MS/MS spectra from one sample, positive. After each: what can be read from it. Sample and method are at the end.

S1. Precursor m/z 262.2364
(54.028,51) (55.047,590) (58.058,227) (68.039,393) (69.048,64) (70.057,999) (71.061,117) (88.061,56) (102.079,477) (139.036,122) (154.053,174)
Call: Composition C14H32NO3+; not identified further. A better scan would help confirm this. Much of the strong signal is not assigned to this ion. Eluted at 1.5 min.

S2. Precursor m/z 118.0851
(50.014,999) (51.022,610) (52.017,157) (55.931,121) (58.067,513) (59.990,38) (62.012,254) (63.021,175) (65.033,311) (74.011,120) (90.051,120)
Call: Composition C5H12NO2+; not identified further. A better scan would help confirm this. Eluted at 1.3 min.

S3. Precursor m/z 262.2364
(55.040,328) (55.053,400)(C4H7+) (56.051,672)(C3H6N+) (57.069,238)(C4H9+) (58.066,55)(C3H8N+) (70.064,999)(C4H8N+ (loss of C10H24O3)) (88.075,587)(C4H10NO+ (loss of C10H22O2))
Call: Likely formula C14H31NO3 ([M+H]+, ion C14H32NO3+). Confidence 0.87. Eluted at 1.4 min.

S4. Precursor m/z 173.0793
(51.022,384)(C4H3+ (loss of C4H10O4)) (53.037,370)(C4H5+ (loss of C4H8O4)) (55.016,70)(C3H3O+ (loss of C5H10O3)) (55.052,999)(C4H7+ (loss of C4H6O4)) (77.038,287)(C6H5+ (loss of C2H8O4)) (78.033,74) (82.944,85) (87.022,174) (97.905,102) (103.052,216) (115.051,128)
Call: Ion formula probably C8H13O4+. A better scan would help confirm this. Confidence 0.61. Eluted at 1.4 min.

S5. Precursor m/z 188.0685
(53.002,117)(C3HO+ (loss of C8H9NO)) (63.023,171)(C5H3+ (loss of C6H7NO2)) (65.038,740)(C5H5+ (loss of C6H5NO2)) (66.031,183) (66.041,86) (75.020,260) (77.036,125) (82.936,232) (88.026,308) (89.038,579)(C7H5+ (loss of C4H5NO2)) (90.045,313) (91.051,200) (94.025,64) (104.046,221) (114.044,125) (115.052,999)(C9H7+ (loss of C2H3NO2)) (116.051,267) (140.044,195)
Call: Composition C11H10NO2+; not identified further. A better scan would help confirm this. Confidence 0.98. Eluted at 1.3 min.

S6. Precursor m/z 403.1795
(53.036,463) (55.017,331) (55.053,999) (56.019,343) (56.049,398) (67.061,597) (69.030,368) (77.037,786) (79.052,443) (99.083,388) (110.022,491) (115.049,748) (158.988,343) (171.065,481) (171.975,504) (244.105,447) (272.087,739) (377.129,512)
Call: Small ions: 115.049 C4H7N2O2+, 56.049 C3H6N+, 55.053 C4H7+, 55.017 C3H3O+. Eluted at 1.6 min.

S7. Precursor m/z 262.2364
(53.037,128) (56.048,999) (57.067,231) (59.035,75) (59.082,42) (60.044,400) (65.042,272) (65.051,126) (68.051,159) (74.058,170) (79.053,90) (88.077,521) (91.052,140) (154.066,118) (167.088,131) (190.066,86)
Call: Tentative formulas, best first: C14H32NO3+ (score 0.48, explains 52%). Small ions: 88.077 C4H10NO+, 60.044 C2H6NO+, 56.048 C3H6N+. Eluted at 1.7 min.

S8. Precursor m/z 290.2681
(55.053,561)(C4H7+) (56.050,170)(C3H6N+) (57.072,379) (58.066,158)(C3H8N+) (68.048,999)(C4H6N+) (70.064,678)(C4H8N+) (79.053,369)(C6H7+) (98.093,97) (127.054,122) (218.093,377) (224.071,294) (244.099,154)
Call: Ion formula probably C16H36NO3+. Confidence 0.61. Eluted at 1.8 min.
Ranked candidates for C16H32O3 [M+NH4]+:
Hexadecanoic acid, 8-hydroxy-, (S)-, CCCCCCCCC(O)CCCCCCC(=O)O (0.04)
16-hydroxypalmitic acid, O=C(O)CCCCCCCCCCCCCCCO (0.04)
8-hydroxyoctyl octanoate, CCCCCCCC(=O)OCCCCCCCCO (in silico) (0.03)
other (0.89)

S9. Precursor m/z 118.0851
(50.015,463) (51.023,999)(C4H3+ (loss of CH9NO2)) (55.932,66) (56.050,63)(C3H6N+ (loss of C2H6O2)) (58.065,74)(C3H8N+ (loss of C2H4O2)) (63.021,37) (65.035,181) (74.018,79)
Call: Ion formula probably C5H12NO2+. Class: Carboxylic acids and derivatives. Confidence 0.67. Eluted at 1.3 min.

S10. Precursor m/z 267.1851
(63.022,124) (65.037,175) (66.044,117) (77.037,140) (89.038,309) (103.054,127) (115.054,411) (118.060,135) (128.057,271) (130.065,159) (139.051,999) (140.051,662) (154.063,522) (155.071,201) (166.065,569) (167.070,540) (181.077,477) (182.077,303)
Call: Likely calcium adduct ion: CaC14H29NO+. Confidence 0.55. Eluted at 1.7 min.

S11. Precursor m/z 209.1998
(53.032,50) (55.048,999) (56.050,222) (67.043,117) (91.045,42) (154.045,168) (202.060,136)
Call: Ion formula probably C13H25N2+. A better scan would help confirm this. Much of the strong signal is not assigned to this ion. Eluted at 1.6 min.

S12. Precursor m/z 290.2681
(55.053,499)(C4H7+) (56.048,357)(C3H6N+) (57.069,482)(C4H9+) (58.063,54)(C3H8N+) (65.038,267)(C5H5+) (66.038,121) (67.050,48) (68.050,157)(C4H6N+) (70.064,999)(C4H8N+) (71.069,71) (170.095,132)
Call: [M+H]+ of C16H35NO3; a weak lead is 2-[decyl-[2-(2-hydroxyethoxy)ethyl]amino]ethanol, CCCCCCCCCCN(CCO)CCOCCO or something close to it. Confidence 0.51. Eluted at 1.7 min.
Ranked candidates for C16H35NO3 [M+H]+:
2-[decyl-[2-(2-hydroxyethoxy)ethyl]amino]ethanol, CCCCCCCCCCN(CCO)CCOCCO (0.43)
2-[2-decoxyethyl(2-hydroxyethyl)amino]ethanol, CCCCCCCCCCOCCN(CCO)CCO (0.30)
other (0.27)

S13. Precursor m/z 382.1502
(55.017,52)(C3H3O+) (55.025,50) (56.963,51) (57.032,118)(C3H5O+) (69.068,160) (79.055,84)(C6H7+) (80.024,122)(C3H2N3+) (91.049,57)(C2H7N2O2+) (94.036,53) (107.037,246) (109.048,125) (134.044,999) (135.050,78) (157.055,79) (165.020,208) (167.019,135)(C5H3N4O3+) (168.044,70) (182.047,258)
Call: Tentatively CSc1nc(NCC=C(C)C)c2ncn(C3OC(CO)C(O)C3O)c2n1 (C16H23N5O4S, [M+H]+). Confidence 0.61. Eluted at 1.7 min.
Ranked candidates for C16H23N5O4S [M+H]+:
CSc1nc(NCC=C(C)C)c2ncn(C3OC(CO)C(O)C3O)c2n1 (0.61)
other (0.39)

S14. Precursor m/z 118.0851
(50.013,204) (51.022,999)(C4H3+ (loss of CH9NO2)) (52.023,70) (57.056,130) (58.065,202)(C3H8N+ (loss of C2H4O2)) (62.012,159) (74.015,92) (89.037,181)
Call: Composition C5H12NO2+; not identified further. A better scan would help confirm this. Confidence 0.96. Eluted at 1.3 min.

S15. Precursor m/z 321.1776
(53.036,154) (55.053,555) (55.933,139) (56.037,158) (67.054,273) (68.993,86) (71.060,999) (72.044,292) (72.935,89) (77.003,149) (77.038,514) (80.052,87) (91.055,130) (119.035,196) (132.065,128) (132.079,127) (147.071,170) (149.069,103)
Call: Small ions: 132.065 C5H10NO3+, 72.044 C3H6NO+, 71.060 C3H7N2+, 55.053 C4H7+. Eluted at 1.3 min.

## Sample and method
Organism or sample type: Antarctic bacteria
Acquired on: Agilent QTOF
Preparation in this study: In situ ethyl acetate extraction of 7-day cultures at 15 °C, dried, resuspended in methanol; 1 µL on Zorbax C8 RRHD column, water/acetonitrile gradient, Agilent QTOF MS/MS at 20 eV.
Run details: treatment: sodium nitroprusside (SNP); medium: ISP4
Dataset: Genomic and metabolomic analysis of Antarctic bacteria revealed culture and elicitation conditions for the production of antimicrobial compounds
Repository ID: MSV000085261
